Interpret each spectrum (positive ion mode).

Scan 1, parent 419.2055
81.0705 (26) = C6H9+
95.0859 (32) = C7H11+
105.0703 (26) = C8H9+
107.0858 (36) = C8H11+
109.0651 (26) = C7H9O+
119.0857 (30) = C9H11+
121.1012 (28)
123.0805 (28)
133.1010 (30)
135.0805 (27)
145.1010 (27)
173.0961 (23)
401.1898 (24)
419.2053 (100) = C23H31O7+ (precursor)
Interpretation: Likely formula C23H30O7 ([M+H]+, ion C23H31O7+). RT 8.9 min.

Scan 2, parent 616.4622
95.0494 (3)
97.0650 (4)
99.0808 (6) = C6H11O+
107.0858 (4) = C8H11+
109.0651 (4)
115.0755 (14) = C6H11O2+
117.0912 (100) = C6H13O2+
121.1013 (4)
123.0807 (3)
135.0802 (3)
145.1011 (3)
175.1328 (40) = C9H19O3+
233.1744 (13) = C12H25O4+
291.2169 (4)
Interpretation: Likely PPG (10), CC(O)COC(C)COC(C)COC(C)COC(C)COC(C)COC(C)COC(C)COC(C)COC(C)CO or a close isomer (C30H62O11, [M+NH4]+). Likely class: Organooxygen compounds. RT 9.0 min.
Chance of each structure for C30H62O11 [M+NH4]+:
  PPG (10), CC(O)COC(C)COC(C)COC(C)COC(C)COC(C)COC(C)COC(C)COC(C)COC(C)CO: 0.22
  none of these: 0.78

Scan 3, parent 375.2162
107.0858 (30) = C8H11+
119.0857 (42) = C9H11+
121.1014 (33)
133.1013 (30)
161.0961 (30)
255.1379 (35) = C17H19O2+ loss of C5H12O3
269.1534 (38) = C18H21O2+ loss of C4H10O3
297.1486 (41) = C19H21O3+ loss of C3H10O2
315.1586 (48) = C19H23O4+ loss of C3H8O
329.1744 (30) = C20H25O4+ loss of C2H6O
343.1534 (45)
357.1687 (46)
357.2059 (51) = C22H29O4+ loss of H2O
375.2163 (100) = C22H31O5+ (precursor)
Interpretation: Ion formula probably C22H31O5+. RT 8.9 min.

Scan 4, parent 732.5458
81.0704 (3)
87.0446 (4)
97.0651 (5) = C6H9O+
99.0808 (7) = C6H11O+
101.0962 (5) = C6H13O+
107.0859 (5) = C8H11+
115.0755 (21) = C6H11O2+
117.0911 (100) = C6H13O2+
131.0856 (3)
133.1012 (3)
175.1328 (40) = C9H19O3+
233.1742 (16)
291.2159 (3)
Interpretation: Tentatively PPG (12), CC(O)COC(C)COC(C)COC(C)COC(C)COC(C)COC(C)COC(C)COC(C)COC(C)COC(C)COC(C)CO (C36H74O13, [M+NH4]+). Likely class: Organooxygen compounds. RT 9.8 min.
Chance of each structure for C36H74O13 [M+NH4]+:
  PPG (12), CC(O)COC(C)COC(C)COC(C)COC(C)COC(C)COC(C)COC(C)COC(C)COC(C)COC(C)COC(C)CO: 0.66
  OCCCOCCCOCCCOCCCOCCCOCCCOCCCOCCCOCCCOCCCOCCCOCCCO: 0.05
  none of these: 0.29

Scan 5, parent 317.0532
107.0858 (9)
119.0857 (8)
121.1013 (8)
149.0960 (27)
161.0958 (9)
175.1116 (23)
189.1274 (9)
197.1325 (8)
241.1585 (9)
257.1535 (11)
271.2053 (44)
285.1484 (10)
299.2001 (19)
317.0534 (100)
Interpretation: By mass alone: 107.0858 C8H11+. RT 10.2 min.

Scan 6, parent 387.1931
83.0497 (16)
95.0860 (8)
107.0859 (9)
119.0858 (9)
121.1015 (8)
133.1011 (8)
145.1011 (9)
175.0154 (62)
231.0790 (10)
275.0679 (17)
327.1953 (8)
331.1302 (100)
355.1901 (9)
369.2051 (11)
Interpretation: Tentative formulas, best first: C19H32O6P+, score 0.25. By mass alone: 119.0858 C9H11+, 107.0859 C8H11+, 95.0860 C7H11+, 83.0497 C5H7O+. RT 9.5 min.

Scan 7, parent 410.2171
191.1429 (17) = C13H19O+
206.1665 (100) = C14H22O+•
216.0652 (29) = C12H10NO3+ loss of C9H22O4
287.1638 (16) = C18H23O3+ loss of C3H9NO4
297.1485 (19) = C19H21O3+ loss of C2H11NO4
315.1588 (19) = C19H23O4+ loss of C2H9NO3
333.1694 (16) = C19H25O5+ loss of C2H7NO2
343.1535 (18) = C20H23O5+ loss of CH9NO2
347.1853 (22) = C20H27O5+ loss of CH5NO2
361.1640 (22) = C20H25O6+ loss of CH7NO
375.1792 (34)
375.2176 (23)
392.2214 (16)
393.1895 (60)
Interpretation: Ion formula probably C21H32NO7+. RT 8.8 min.

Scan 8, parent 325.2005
111.0441 (6) = C6H7O2+
153.0543 (9) = C8H9O3+ loss of C10H20O2
181.0491 (5) = C9H9O4+ loss of C9H20O
181.1219 (3)
191.1063 (6) = C12H15O2+ loss of C6H14O3
209.1168 (100) = C12H17O3+ loss of C6H12O2
219.1011 (3)
237.1116 (85)
269.1377 (15)
293.1741 (6)
325.2004 (3) = C18H29O5+ (precursor)
Interpretation: Likely formula C18H28O5 ([M+H]+, ion C18H29O5+). RT 10.0 min.

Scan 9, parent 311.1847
121.1013 (8)
145.1009 (7)
149.0960 (7)
153.0546 (8) = C8H9O3+ loss of C9H18O2
159.1168 (7)
173.1325 (7) = C13H17+ loss of C4H10O5
191.1066 (11) = C12H15O2+ loss of C5H12O3
205.1222 (7) = C13H17O2+ loss of C4H10O3
209.1168 (100) = C12H17O3+ loss of C5H10O2
219.1372 (7)
227.1064 (22) = C15H15O2+ loss of C2H12O3
233.1533 (8) = C15H21O2+ loss of C2H6O3
237.1115 (79)
255.1223 (13)
Interpretation: Ion formula probably C17H27O5+. RT 9.3 min.

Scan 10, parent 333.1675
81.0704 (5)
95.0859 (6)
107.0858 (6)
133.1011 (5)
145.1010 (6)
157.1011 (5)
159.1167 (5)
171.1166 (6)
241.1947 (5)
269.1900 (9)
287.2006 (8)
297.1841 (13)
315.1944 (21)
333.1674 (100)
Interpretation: Precursor loses C6H10O5 to 171.1166. By mass alone: 171.1166 C13H15+, 107.0858 C8H11+, 95.0859 C7H11+, 81.0704 C6H9+. RT 9.2 min.

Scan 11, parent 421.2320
81.0705 (5) = C6H9+
93.0703 (5) = C7H9+
95.0860 (7) = C7H11+
107.0858 (7) = C8H11+
109.1015 (5) = C8H13+
121.1013 (7)
133.1012 (5)
146.9817 (34) = C2H5NaO4P+
147.1168 (5) = C11H15+
159.1168 (5)
203.0446 (5) = C6H13NaO4P+
221.0549 (12) = C6H15NaO5P+
321.1436 (31) = C12H27NaO6P+ loss of C6H12O
421.2322 (100) = C18H39NaO7P+ (precursor)
Interpretation: Likely Tri(butoxyethyl)phosphate, CCCCOCCOP(=O)(OCCOCCCC)OCCOCCCC (C18H39O7P, [M+Na]+). Likely class: Organic phosphoric acids and derivatives. RT 10.4 min.
Chance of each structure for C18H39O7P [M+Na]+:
  Tri(butoxyethyl)phosphate, CCCCOCCOP(=O)(OCCOCCCC)OCCOCCCC: 0.78
  tris[2-(2-methylpropoxy)ethyl] phosphate, CC(C)COCCOP(=O)(OCCOCC(C)C)OCCOCC(C)C: 0.07
  none of these: 0.15

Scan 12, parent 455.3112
81.0705 (5) = C6H9+
86.0969 (48) = C5H12N+
95.0859 (7) = C7H11+
109.1013 (5) = C8H13+
123.1170 (10) = C9H15+
133.1011 (5)
151.1117 (7) = C10H15O+
154.1226 (8) = C9H16NO+
168.1383 (9) = C10H18NO+
236.2007 (100) = C15H26NO+
254.2113 (7) = C15H28NO2+
264.1956 (24) = C16H26NO2+ loss of C8H17NO4
296.2219 (18) = C17H30NO3+ loss of C7H13NO3
395.2909 (17) = C22H39N2O4+ loss of C2H4O2
Interpretation: Likely formula C24H42N2O6 ([M+H]+, ion C24H43N2O6+). RT 9.5 min.

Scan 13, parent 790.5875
81.0704 (6) = C6H9+
87.0446 (5) = C4H7O2+
95.0862 (4) = C7H11+
97.0651 (7) = C6H9O+
99.0810 (9) = C6H11O+
101.0963 (6) = C6H13O+
115.0756 (27) = C6H11O2+
117.0912 (100) = C6H13O2+
119.0861 (4)
145.1010 (4)
149.0957 (4)
157.1223 (5) = C9H17O2+
175.1329 (40) = C9H19O3+
233.1737 (16)
Interpretation: Likely CC(O)COC(C)COC(C)COC(C)COC(C)COC(C)COC(C)COC(C)COC(C)COC(C)COC(C)COC(C)COC(C)CO (C39H80O14, [M+NH4]+). Likely class: Organooxygen compounds. RT 10.1 min.
Chance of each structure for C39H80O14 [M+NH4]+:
  CC(O)COC(C)COC(C)COC(C)COC(C)COC(C)COC(C)COC(C)COC(C)COC(C)COC(C)COC(C)COC(C)CO: 0.73
  none of these: 0.27

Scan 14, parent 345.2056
107.0857 (38) = C8H11+
119.0856 (35) = C9H11+
160.9733 (63)
174.9888 (85)
225.1274 (41) = C16H17O+ loss of C5H12O3
262.0209 (91)
285.1488 (50) = C18H21O3+ loss of C3H8O
285.1850 (45) = C19H25O2+ loss of C2H4O2
287.0159 (85)
289.0317 (50)
313.1447 (35)
313.1799 (37) = C20H25O3+ loss of CH4O
327.1954 (56) = C21H27O3+ loss of H2O
345.2061 (100) = C21H29O4+ (precursor)
Interpretation: Ion formula probably C21H29O4+. RT 9.7 min.

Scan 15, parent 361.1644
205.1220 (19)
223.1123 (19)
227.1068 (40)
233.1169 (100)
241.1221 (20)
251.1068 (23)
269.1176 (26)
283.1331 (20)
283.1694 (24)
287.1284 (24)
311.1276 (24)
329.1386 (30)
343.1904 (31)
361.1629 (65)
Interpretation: Precursor loses CH4O to 329.1386. RT 8.7 min.

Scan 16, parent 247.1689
111.0807 (11) = C7H11O+ loss of C9H12O
119.0857 (10) = C9H11+ loss of C7H12O2
124.0871 (33)
131.0856 (12) = C10H11+ loss of C6H12O2
145.1011 (19)
159.1168 (16)
173.0960 (12)
173.1325 (16) = C13H17+ loss of C3H6O2
177.0908 (10) = C11H13O2+ loss of C5H10
187.1117 (16)
187.1480 (20) = C14H19+ loss of C2H4O2
191.1065 (11) = C12H15O2+ loss of C4H8
215.1430 (12) = C15H19O+ loss of CH4O
247.1691 (100) = C16H23O2+ (precursor)
Interpretation: Composition C16H23O2+; not identified further. RT 10.2 min.

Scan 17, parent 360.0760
87.0446 (14) = C4H7O2+
115.0392 (100) = C5H7O3+
158.9762 (3)
188.0027 (18) = C8H8Cl2N+ loss of C8H12O4
242.0132 (7) = C11H10Cl2NO+ loss of C5H10O3
270.0081 (38) = C12H10Cl2NO2+ loss of C4H10O2
302.0343 (11) = C13H14Cl2NO3+ loss of C3H6O
Interpretation: Ion formula probably C16H20Cl2NO4+. RT 9.6 min.

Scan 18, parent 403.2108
93.0703 (26) = C7H9+
95.0859 (27) = C7H11+
107.0859 (30) = C8H11+
109.1015 (28) = C8H13+
119.0858 (32) = C9H11+
121.1012 (27)
133.1011 (26)
145.1011 (26)
149.0962 (25)
325.1796 (26) = C21H25O3+ loss of C2H6O3
357.2060 (26) = C22H29O4+ loss of CH2O2
371.1868 (25) = C22H27O5+ loss of CH4O
385.1997 (37)
403.2104 (100) = C23H31O6+ (precursor)
Interpretation: Composition C23H31O6+; not identified further. RT 9.1 min.

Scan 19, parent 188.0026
117.0574 (44)
118.0653 (4) = C8H8N+ loss of Cl2
125.0153 (2)
134.0598 (1)
152.0260 (26) = C8H7ClN+ loss of HCl
153.0338 (37) = C8H8ClN+•
188.0026 (100) = C8H8Cl2N+ (precursor)
Interpretation: Composition C8H8Cl2N+; not identified further. RT 9.0 min.

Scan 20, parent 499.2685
93.0702 (48) = C7H9+
95.0860 (61) = C7H11+
105.0703 (42) = C8H9+
107.0858 (54) = C8H11+
109.1014 (54) = C8H13+
119.0858 (57) = C9H11+
121.1013 (66)
133.1012 (55)
135.0806 (44)
145.1012 (49)
149.0962 (43)
159.1168 (52)
187.1114 (42)
499.2691 (100) = C29H39O7+ (precursor)
Interpretation: Ion formula probably C29H39O7+. RT 9.9 min.

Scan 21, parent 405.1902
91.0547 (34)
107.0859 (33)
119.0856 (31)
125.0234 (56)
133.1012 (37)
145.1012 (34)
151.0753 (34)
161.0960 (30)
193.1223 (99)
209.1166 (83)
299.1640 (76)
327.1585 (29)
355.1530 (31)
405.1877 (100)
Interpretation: By mass alone: 125.0234 C6H5O3+, 119.0856 C9H11+, 107.0859 C8H11+, 91.0547 C7H7+. RT 8.7 min.

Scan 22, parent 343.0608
95.0860 (21) = C7H11+
113.0348 (27) = C4H5N2O2+
119.0856 (21) = C9H11+
158.9763 (68) = C7H5Cl2+ loss of C8H12N2O3
172.9920 (100) = C8H7Cl2+ loss of C7H10N2O3
200.0026 (31) = C9H8Cl2N+ loss of C6H9NO3
227.9976 (24) = C10H8Cl2NO+ loss of C5H9NO2
260.0238 (99) = C11H12Cl2NO2+ loss of C4H5NO
269.1539 (21)
283.1331 (21)
283.1693 (31)
285.0191 (85) = C12H11Cl2N2O2+ loss of C3H6O
287.0348 (49) = C12H13Cl2N2O2+ loss of C3H4O
325.1797 (24)
Interpretation: Ion formula probably C15H17Cl2N2O3+. Another ion of the same compound would help confirm this. RT 9.7 min.

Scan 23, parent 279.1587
119.0857 (21) = C9H11+ loss of C7H12O4
145.1012 (42)
159.1168 (60)
173.1325 (31) = C13H17+ loss of C3H6O4
191.1066 (28) = C12H15O2+ loss of C4H8O2
201.1273 (45) = C14H17O+ loss of C2H6O3
201.1637 (29) = C15H21+ loss of CH2O4
205.1221 (29) = C13H17O2+ loss of C3H6O2
219.1377 (46) = C14H19O2+ loss of C2H4O2
229.1222 (22) = C15H17O2+ loss of CH6O2
247.1331 (44) = C15H19O3+ loss of CH4O
247.1696 (100)
261.1488 (34) = C16H21O3+ loss of H2O
279.1604 (30) = C16H23O4+ (precursor)
Interpretation: Composition C16H23O4+; not identified further. RT 9.1 min.

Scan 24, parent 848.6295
81.0703 (4)
87.0446 (5) = C4H7O2+
97.0654 (7) = C6H9O+
99.0808 (9) = C6H11O+
101.0966 (5) = C6H13O+
109.0651 (3)
115.0755 (24) = C6H11O2+
117.0912 (100) = C6H13O2+
119.0860 (4)
157.1226 (5) = C9H17O2+
175.1328 (31) = C9H19O3+
233.1744 (14) = C12H25O4+
Interpretation: Likely CC(O)COC(C)COC(C)COC(C)COC(C)COC(C)COC(C)COC(C)COC(C)COC(C)COC(C)COC(C)COC(C)COC(C)CO (C42H86O15, [M+NH4]+). RT 10.3 min.
Chance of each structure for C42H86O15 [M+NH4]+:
  CC(O)COC(C)COC(C)COC(C)COC(C)COC(C)COC(C)COC(C)COC(C)COC(C)COC(C)COC(C)COC(C)COC(C)CO: 0.77
  none of these: 0.23

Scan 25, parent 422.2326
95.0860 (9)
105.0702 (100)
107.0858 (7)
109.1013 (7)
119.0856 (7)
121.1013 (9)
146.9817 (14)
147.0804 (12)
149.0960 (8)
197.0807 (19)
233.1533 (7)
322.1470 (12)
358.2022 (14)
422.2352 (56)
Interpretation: Tentative formulas, best first: C26H32NO4+, score 0.76. Under C26H32NO4+: peaks explained: 358.2022 C21H28NO4+, 233.1533 C15H21O2+, 197.0807 C10H13O4+, 147.0804 C10H11O+, 119.0856 C9H11+, 109.1013 C8H13+, 107.0858 C8H11+, 105.0702 C8H9+, 95.0860 C7H11+. RT 10.4 min.

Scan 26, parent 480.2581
95.0860 (41) = C7H11+
105.0701 (37) = C8H9+
107.0859 (51) = C8H11+
109.1015 (44) = C8H13+
119.0859 (46) = C9H11+
121.1013 (61)
133.1012 (54)
149.0961 (38)
159.1171 (38)
385.2011 (49) = C23H29O5+ loss of C2H9NO3
413.1918 (39)
417.2256 (39)
431.2058 (45) = C24H31O7+ loss of CH7NO
445.2184 (100)
Interpretation: Composition C25H38NO8+; not identified further. RT 9.5 min.

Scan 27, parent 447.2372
93.0703 (58) = C7H9+
95.0860 (86) = C7H11+
105.0704 (59) = C8H9+
107.0858 (92) = C8H11+
109.1016 (76) = C8H13+
119.0858 (83) = C9H11+
121.1013 (98)
133.1012 (78)
135.0804 (64)
145.1012 (78)
149.0961 (56)
159.1167 (66)
161.0959 (62)
447.2407 (100) = C25H35O7+ (precursor)
Interpretation: Likely formula C25H34O7 ([M+H]+, ion C25H35O7+). RT 9.7 min.

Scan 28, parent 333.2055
95.0859 (42) = C7H11+
107.0857 (41) = C8H11+
121.1013 (39)
133.1011 (41)
145.1011 (40)
171.1167 (41) = C13H15+ loss of C7H14O4
213.1273 (44) = C15H17O+ loss of C5H12O3
255.1377 (56) = C17H19O2+ loss of C3H10O2
273.1485 (56) = C17H21O3+ loss of C3H8O
287.2002 (44) = C19H27O2+ loss of CH2O2
301.1431 (47)
315.1585 (60)
315.1953 (91) = C20H27O3+ loss of H2O
333.2056 (100) = C20H29O4+ (precursor)
Interpretation: Likely formula C20H28O4 ([M+H]+, ion C20H29O4+). RT 9.3 min.

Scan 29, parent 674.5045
97.0651 (3)
99.0807 (6) = C6H11O+
101.0963 (5) = C6H13O+
107.0858 (3)
109.0651 (3)
115.0756 (20) = C6H11O2+
117.0912 (100) = C6H13O2+
119.0857 (3)
121.1012 (4)
135.0805 (3)
175.1329 (37) = C9H19O3+
233.1744 (13) = C12H25O4+
Interpretation: Tentatively PPG (11), CC(O)COC(C)COC(C)COC(C)COC(C)COC(C)COC(C)COC(C)COC(C)COC(C)COC(C)CO (C33H68O12, [M+NH4]+). RT 9.5 min.
Chance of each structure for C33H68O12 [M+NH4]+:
  PPG (11), CC(O)COC(C)COC(C)COC(C)COC(C)COC(C)COC(C)COC(C)COC(C)COC(C)COC(C)CO: 0.67
  none of these: 0.33

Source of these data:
Source given for the study: environmental samples
Acquired on: Q Exactive
Preparation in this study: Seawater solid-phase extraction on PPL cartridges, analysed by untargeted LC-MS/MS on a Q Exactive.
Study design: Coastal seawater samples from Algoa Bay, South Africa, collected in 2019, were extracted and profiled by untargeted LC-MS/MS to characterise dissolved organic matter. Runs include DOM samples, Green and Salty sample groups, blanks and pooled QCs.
Extract: PPL solid-phase extraction
Material: coastal sea water DOM
Project: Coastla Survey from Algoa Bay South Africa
